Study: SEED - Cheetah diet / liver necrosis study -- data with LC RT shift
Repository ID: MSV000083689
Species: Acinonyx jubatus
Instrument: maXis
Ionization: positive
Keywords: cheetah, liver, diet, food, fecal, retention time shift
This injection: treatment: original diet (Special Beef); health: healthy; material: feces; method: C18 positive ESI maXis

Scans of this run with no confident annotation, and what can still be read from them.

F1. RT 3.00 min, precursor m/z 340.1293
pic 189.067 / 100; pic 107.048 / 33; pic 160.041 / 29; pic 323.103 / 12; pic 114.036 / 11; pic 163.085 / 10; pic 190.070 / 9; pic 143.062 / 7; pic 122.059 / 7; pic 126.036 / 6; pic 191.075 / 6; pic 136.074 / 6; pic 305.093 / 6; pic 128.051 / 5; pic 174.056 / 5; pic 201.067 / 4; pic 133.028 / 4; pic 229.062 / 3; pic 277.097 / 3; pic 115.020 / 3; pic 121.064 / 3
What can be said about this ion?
Main product ions: 323.103 C15H19N2O4S+, 189.067 C7H13N2O2S+, 163.085 C9H11N2O+, 160.041 C6H10NO2S+, 114.036 C5H8NS+, 107.048 C7H7O+. [M+H]+ of C15H21N3O4S; best candidate, uncertain: CC1(C)SC(CNC(=O)C(N)c2ccc(O)cc2)NC1C(=O)O. Likely class: Carboxylic acids and derivatives. Estimated probability 0.63.
Possible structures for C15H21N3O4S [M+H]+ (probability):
CC1(C)SC(CNC(=O)C(N)c2ccc(O)cc2)NC1C(=O)O, p=0.63
something else, p=0.37

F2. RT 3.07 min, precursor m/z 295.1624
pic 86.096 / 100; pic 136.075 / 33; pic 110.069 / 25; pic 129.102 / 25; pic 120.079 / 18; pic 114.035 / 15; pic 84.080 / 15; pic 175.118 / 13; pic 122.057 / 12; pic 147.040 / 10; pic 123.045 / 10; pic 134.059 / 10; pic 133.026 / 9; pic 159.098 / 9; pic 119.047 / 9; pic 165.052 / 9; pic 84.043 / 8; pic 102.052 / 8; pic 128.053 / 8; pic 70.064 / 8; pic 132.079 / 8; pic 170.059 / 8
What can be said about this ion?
Tentatively H-Leu-Tyr-OH, CC(C)CC(N)C(=O)NC(Cc1ccc(O)cc1)C(=O)O or a related isomer (C15H22N2O4, [M+H]+). Likely class: Carboxylic acids and derivatives. Estimated probability 0.56.
Possible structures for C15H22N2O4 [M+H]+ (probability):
H-Leu-Tyr-OH, CC(C)CC(N)C(=O)NC(Cc1ccc(O)cc1)C(=O)O, p=0.15
something else, p=0.85

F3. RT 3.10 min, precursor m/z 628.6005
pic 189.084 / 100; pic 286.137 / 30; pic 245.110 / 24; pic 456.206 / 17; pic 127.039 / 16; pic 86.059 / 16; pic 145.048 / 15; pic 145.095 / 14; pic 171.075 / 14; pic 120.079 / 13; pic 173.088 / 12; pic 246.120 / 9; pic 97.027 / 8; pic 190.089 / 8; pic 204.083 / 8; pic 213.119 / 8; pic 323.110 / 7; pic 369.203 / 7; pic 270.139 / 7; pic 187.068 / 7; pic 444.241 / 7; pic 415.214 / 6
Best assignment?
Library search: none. Formula: undetermined. Small ions: 86.059 C4H8NO+.

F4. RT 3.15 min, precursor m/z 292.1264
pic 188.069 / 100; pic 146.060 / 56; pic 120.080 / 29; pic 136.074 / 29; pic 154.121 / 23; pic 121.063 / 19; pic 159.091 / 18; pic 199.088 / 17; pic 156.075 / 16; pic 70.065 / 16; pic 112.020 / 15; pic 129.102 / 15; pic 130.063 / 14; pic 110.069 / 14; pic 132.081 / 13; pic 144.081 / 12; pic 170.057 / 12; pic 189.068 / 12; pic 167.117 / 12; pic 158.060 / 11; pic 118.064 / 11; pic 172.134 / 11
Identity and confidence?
The ion is C14H18N3O4+. Likely class: Carboxylic acids and derivatives. This scan alone may not settle the call. Estimated probability 0.93.
Possible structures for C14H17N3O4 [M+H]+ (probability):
NC(CO)C(=O)NC(Cc1c[nH]c2ccccc12)C(=O)O, p=0.30
Trp-Ser, NC(Cc1c[nH]c2ccccc12)C(=O)NC(CO)C(=O)O, p=0.03
something else, p=0.67

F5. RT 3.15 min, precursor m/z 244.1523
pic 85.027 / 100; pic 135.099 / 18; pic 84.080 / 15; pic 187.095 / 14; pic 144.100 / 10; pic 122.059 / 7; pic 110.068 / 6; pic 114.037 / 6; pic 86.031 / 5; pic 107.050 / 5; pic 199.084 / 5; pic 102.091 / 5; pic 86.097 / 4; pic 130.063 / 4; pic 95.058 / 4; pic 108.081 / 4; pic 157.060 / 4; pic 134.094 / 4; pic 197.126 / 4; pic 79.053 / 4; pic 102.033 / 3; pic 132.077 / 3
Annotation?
Best ion formula, uncertain: C12H22NO4+. Estimated probability 0.76.

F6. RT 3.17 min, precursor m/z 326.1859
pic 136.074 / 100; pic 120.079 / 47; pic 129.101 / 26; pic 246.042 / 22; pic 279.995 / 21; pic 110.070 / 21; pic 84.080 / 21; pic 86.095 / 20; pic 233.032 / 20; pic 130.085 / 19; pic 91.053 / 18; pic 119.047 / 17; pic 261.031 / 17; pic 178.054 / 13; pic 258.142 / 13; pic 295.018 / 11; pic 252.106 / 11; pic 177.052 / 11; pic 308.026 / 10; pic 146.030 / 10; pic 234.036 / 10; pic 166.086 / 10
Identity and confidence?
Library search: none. Ranked ion formulas (unconfirmed): C19H24N3O2+ (57% of fragment height). The first would be C19H23N3O2 as [M+H]+. Assuming C19H24N3O2+: fragments: 136.074 C8H10NO+, 129.101 C6H13N2O+, 120.079 C8H10N+, 110.070 C5H8N3+, 86.095 C5H12N+, 84.080 C5H10N+.

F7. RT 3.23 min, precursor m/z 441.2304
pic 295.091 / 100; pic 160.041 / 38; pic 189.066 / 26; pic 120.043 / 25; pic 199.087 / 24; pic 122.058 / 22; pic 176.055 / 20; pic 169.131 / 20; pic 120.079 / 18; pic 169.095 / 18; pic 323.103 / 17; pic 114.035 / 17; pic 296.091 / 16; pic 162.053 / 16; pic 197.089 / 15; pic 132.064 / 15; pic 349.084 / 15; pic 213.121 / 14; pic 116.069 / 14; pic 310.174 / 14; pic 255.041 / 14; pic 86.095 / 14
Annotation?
Best ion formula, uncertain: C18H34N4NaO7+. Another ion of the same compound would help confirm this. Estimated probability 0.62.

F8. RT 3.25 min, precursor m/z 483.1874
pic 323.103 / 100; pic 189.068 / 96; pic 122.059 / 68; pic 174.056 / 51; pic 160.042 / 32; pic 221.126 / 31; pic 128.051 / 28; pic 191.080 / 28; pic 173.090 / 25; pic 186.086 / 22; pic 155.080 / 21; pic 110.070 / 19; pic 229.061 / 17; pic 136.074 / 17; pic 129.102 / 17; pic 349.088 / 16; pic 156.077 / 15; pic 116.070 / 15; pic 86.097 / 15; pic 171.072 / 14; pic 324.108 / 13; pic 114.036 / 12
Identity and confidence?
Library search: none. Formula: undetermined. Small ions: 116.070 C5H10NO2+, 86.097 C5H12N+.

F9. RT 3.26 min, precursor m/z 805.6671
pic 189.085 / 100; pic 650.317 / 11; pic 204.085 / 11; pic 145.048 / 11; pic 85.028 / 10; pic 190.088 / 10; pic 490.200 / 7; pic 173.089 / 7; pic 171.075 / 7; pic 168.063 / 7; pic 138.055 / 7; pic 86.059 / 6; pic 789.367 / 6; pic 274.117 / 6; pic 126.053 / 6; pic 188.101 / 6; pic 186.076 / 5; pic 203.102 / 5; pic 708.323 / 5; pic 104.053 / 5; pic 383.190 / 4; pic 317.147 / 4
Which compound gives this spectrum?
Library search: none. Formula: undetermined. Small ions: 86.059 C4H8NO+, 85.028 C4H5O2+.

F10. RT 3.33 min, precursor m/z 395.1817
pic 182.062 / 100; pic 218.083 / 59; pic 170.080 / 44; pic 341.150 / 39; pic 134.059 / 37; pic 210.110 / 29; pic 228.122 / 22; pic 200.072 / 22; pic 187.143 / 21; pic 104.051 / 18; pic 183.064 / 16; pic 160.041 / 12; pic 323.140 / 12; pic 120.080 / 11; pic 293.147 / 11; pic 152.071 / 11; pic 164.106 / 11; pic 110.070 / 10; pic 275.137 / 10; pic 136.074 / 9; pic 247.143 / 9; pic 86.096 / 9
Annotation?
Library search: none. Formula: undetermined. Losses from the precursor: 3 H2O to 341.150. Small ions: 86.096 C5H12N+.

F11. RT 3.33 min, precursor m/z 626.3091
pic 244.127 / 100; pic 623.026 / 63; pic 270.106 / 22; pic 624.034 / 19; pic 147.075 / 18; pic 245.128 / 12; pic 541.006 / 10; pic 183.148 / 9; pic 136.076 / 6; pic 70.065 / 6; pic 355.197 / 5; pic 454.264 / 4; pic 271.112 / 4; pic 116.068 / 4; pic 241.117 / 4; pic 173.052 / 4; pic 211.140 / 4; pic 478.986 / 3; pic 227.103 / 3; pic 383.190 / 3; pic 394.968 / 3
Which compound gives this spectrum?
Fragments: 270.106 C11H16N3O5+, 183.148 C10H19N2O+, 147.075 C5H11N2O3+, 136.076 C8H10NO+, 70.065 C4H8N+. Best ion formula, uncertain: C27H44N7O10+. Estimated probability 0.69.

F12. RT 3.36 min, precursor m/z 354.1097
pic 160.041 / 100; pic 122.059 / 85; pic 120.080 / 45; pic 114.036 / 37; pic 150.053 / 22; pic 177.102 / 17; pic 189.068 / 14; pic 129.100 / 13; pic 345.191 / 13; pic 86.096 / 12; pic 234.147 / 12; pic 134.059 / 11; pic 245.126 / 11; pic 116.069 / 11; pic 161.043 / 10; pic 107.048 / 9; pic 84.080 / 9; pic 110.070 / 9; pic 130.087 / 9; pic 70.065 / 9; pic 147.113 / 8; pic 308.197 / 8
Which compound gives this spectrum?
Best ion formula, uncertain: C15H20N3O5S+. Estimated probability 0.54.

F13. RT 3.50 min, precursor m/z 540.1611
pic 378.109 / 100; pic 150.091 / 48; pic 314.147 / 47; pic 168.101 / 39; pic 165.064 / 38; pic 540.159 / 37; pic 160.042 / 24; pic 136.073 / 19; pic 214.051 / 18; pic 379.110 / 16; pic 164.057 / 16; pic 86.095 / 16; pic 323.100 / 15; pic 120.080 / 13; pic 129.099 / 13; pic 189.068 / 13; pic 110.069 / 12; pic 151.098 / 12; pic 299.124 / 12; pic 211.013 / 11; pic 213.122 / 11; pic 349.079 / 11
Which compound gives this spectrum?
Best ion formula, uncertain: C23H30N3O10S+. Another ion of the same compound would help confirm this. Estimated probability 0.56.

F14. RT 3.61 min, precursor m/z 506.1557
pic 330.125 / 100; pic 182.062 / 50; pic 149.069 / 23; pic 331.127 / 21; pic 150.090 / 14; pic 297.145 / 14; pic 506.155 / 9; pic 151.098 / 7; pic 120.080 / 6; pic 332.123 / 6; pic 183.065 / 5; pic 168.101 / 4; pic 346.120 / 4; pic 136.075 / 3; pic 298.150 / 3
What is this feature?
Assigned ions: 182.062 C9H12NOS+, 149.069 C8H9N2O+. Ion C23H28N3O8S+, likely [M+H]+ of C23H27N3O8S; structure open. Likely class: Benzimidazoles. Estimated probability 0.77.

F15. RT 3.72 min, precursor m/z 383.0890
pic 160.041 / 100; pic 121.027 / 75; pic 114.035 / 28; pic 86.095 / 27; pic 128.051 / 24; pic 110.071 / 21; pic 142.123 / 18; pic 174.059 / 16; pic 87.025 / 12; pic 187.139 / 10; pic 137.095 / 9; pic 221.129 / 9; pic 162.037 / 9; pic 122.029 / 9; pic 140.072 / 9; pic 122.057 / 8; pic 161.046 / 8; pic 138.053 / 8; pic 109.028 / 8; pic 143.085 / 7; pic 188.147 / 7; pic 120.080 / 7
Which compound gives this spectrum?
Ion C16H19N2O7S+, likely [M+H]+ of C16H18N2O7S; structure open. Likely class: Carboxylic acids and derivatives. This scan alone may not settle the call. Estimated probability 0.88.
Possible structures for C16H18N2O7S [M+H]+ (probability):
CC1(C)SC(C(NC(=O)C(=O)c2ccc(O)cc2)C(=O)O)NC1C(=O)O (in silico), p=0.18
something else, p=0.82

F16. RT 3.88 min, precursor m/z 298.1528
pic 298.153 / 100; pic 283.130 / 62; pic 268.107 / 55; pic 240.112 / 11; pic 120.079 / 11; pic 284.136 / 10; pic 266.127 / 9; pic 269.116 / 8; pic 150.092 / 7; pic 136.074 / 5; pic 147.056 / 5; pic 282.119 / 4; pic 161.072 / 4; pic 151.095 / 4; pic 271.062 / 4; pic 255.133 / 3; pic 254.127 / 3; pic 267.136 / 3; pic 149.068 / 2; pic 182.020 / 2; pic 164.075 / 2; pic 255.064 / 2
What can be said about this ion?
Fragments: 268.107 C15H14N3O2+, 240.112 C14H14N3O+. [M+H]+ of C17H19N3O2; best candidate, uncertain: COc1ccc2nc(Cc3ncc(C)c(OC)c3C)[nH]c2c1. Estimated probability 0.52.
Possible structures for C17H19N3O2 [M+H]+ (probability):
COc1ccc2nc(Cc3ncc(C)c(OC)c3C)[nH]c2c1, p=0.52
C=C1C(C)=C(OC)C(C)=CN1c1nc2ccc(OC)cc2[nH]1, p=0.16
COc1ccc2c(c1)=NC(C)(c1ncc(C)c(OC)c1C)N=2, p=0.04
something else, p=0.28

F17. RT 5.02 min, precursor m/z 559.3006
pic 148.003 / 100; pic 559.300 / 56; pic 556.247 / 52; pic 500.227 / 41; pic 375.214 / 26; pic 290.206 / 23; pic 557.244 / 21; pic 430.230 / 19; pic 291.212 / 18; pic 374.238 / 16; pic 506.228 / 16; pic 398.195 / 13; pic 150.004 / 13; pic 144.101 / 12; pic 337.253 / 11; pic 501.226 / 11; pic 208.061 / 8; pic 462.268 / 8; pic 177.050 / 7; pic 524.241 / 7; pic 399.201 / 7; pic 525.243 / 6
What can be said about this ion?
Ion C25H48N2NaO8S+, likely [M+Na]+ of C25H48N2O8S; structure open. Likely class: Fatty Acyls. Estimated probability 0.88.
Possible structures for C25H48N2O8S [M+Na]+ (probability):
C[N+](C)(C)CC(CC(=O)[O-])OC(=O)CCCCCCCCCCCCCCC(=O)NCCS(=O)(=O)O (in silico), p=0.22
something else, p=0.78

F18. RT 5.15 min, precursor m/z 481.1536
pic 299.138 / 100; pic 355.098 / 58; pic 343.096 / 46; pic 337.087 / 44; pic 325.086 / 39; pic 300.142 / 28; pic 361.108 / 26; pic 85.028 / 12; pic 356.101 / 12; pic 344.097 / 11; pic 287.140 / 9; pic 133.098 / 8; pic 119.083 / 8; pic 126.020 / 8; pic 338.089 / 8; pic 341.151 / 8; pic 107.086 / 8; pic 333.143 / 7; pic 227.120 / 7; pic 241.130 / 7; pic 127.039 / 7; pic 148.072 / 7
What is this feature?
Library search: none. Formula: undetermined. Small ions: 107.086 C8H11+, 85.028 C4H5O2+.

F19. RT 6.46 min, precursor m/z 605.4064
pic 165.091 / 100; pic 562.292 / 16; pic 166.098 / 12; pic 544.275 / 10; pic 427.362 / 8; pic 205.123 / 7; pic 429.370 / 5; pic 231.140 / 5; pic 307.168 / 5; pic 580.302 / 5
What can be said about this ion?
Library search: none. Ranked ion formulas (unconfirmed): C32H61O8S+ (73% of fragment height).
